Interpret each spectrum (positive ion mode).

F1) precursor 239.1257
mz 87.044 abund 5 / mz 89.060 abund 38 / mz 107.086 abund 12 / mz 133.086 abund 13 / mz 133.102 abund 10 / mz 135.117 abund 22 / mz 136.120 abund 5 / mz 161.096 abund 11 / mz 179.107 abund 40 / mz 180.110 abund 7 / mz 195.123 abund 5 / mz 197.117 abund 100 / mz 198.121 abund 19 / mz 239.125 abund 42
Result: Tentative composition C11H20NaO4+. This spectrum alone may not be enough to confirm it. Retention time: 122 s.
Annotated peaks: m/z 239.125 precursor; m/z 197.117 C11H17O3+ loss of H3NaO; m/z 179.107 C11H15O2+ loss of H5NaO2; m/z 161.096 C11H13O+ loss of H7NaO3; m/z 135.117 C10H15+; m/z 133.102 C10H13+; m/z 133.086 C6H13O3+; m/z 107.086 C8H11+; m/z 89.060 C4H9O2+; m/z 87.044 C4H7O2+

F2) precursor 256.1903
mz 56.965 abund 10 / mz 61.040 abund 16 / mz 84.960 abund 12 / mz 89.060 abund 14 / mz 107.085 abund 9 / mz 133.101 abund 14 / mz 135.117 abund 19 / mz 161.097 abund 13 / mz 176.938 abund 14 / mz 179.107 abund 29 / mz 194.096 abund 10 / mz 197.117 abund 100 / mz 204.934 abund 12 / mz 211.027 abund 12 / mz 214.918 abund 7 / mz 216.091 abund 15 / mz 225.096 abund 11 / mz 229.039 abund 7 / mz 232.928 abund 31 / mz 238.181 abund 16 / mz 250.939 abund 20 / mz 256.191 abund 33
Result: Tentative composition C14H26NO3+. Retention time: 123 s.
Annotated peaks: m/z 256.191 precursor; m/z 238.181 C14H24NO2+ loss of H2O; m/z 197.117 C11H17O3+ loss of C3H9N; m/z 179.107 C11H15O2+ loss of C3H11NO; m/z 161.097 C11H13O+ loss of C3H13NO2; m/z 135.117 C10H15+; m/z 133.101 C10H13+; m/z 107.085 C8H11+

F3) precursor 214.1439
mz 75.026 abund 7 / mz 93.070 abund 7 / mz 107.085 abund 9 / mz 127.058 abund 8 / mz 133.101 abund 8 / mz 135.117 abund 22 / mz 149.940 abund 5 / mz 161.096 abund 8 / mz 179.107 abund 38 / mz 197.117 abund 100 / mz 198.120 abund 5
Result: Likely Loliolide, CC1(C)CC(O)CC2(C)OC(=O)C=C12 (C11H16O3, [M+NH4]+). Retention time: 123 s.
Annotated peaks: m/z 197.117 C11H17O3+ loss of NH3; m/z 179.107 C11H15O2+ loss of H2O + NH3; m/z 161.096 C11H13O+ loss of 2 H2O + NH3; m/z 135.117 C10H15+ loss of CH5NO3; m/z 133.101 C10H13+ loss of CH7NO3; m/z 107.085 C8H11+; m/z 93.070 C7H9+
Candidates for C11H16O3 [M+NH4]+, with the chance of each: Loliolide, CC1(C)CC(O)CC2(C)OC(=O)C=C12: 0.75; 8-hydroxy-5,5-dimethyl-4-oxatricyclo[5.2.1.02,6]decan-3-one, CC1(C)OC(=O)C2C3CC(O)C(C3)C21: 0.07; none of these: 0.18

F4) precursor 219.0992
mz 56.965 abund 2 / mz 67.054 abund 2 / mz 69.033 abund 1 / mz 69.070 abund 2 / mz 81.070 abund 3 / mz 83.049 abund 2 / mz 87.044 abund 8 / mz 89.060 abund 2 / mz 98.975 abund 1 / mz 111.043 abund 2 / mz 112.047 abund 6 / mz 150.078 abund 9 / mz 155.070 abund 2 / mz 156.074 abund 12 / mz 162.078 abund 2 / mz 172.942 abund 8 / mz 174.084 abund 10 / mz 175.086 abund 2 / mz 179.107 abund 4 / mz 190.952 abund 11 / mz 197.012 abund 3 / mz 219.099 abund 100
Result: Composition C11H16NaO3+; not identified further. This ion alone may not settle the call. Retention time: 124 s.

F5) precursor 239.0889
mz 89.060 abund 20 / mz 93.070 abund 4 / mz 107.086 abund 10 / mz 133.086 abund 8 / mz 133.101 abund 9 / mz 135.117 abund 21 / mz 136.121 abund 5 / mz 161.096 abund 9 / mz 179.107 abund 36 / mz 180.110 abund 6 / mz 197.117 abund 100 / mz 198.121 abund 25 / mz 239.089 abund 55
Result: Composition C10H16NaO5+; not identified further. This ion alone may not settle the call. Much of the strong signal is not assigned to this ion. Retention time: 124 s.

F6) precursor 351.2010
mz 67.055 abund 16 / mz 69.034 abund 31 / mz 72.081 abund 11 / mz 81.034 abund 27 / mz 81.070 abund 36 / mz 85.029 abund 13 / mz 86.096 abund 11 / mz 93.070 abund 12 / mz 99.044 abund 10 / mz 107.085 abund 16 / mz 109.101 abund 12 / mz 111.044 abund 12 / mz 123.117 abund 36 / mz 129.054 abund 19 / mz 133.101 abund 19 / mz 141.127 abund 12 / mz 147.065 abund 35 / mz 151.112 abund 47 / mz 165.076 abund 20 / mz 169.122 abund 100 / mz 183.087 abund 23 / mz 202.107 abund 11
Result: Low-mass fragments fit 151.112 C10H15O+, 133.101 C10H13+, 123.117 C9H15+, 109.101 C8H13+, 107.085 C8H11+, 93.070 C7H9+, 86.096 C5H12N+, 85.029 C4H5O2+, 81.070 C6H9+, 81.034 C5H5O+, 72.081 C4H10N+, 69.034 C4H5O+, 67.055 C5H7+. Retention time: 126 s.

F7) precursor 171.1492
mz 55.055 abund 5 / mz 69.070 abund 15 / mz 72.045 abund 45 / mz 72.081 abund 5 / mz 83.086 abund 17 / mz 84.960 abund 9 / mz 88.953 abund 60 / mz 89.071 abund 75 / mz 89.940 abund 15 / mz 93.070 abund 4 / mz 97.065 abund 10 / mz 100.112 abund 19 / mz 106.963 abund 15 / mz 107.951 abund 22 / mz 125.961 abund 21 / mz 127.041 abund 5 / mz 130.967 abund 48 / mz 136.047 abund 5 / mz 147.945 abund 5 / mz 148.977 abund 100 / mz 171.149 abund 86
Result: Likely formula C9H18N2O ([M+H]+, ion C9H19N2O+). Much of the strong signal is not assigned to this ion. Retention time: 127 s.

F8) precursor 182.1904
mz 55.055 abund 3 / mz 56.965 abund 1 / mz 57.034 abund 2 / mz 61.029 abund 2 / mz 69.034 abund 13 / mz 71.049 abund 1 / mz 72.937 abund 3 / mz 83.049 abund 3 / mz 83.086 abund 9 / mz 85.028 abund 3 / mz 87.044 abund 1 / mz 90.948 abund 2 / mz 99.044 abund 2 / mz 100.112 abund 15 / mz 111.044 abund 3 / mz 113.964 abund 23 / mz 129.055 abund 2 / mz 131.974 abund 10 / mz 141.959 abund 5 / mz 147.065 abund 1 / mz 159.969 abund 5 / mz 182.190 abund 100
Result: Tentative composition C12H24N+. Retention time: 127 s.

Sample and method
Source given for the study: environmental samples
MS platform: Q Exactive
Preparation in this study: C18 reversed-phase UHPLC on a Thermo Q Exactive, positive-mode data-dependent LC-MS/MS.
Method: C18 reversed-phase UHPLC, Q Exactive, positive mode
Study: EMP 500 Metabolomics
Keywords: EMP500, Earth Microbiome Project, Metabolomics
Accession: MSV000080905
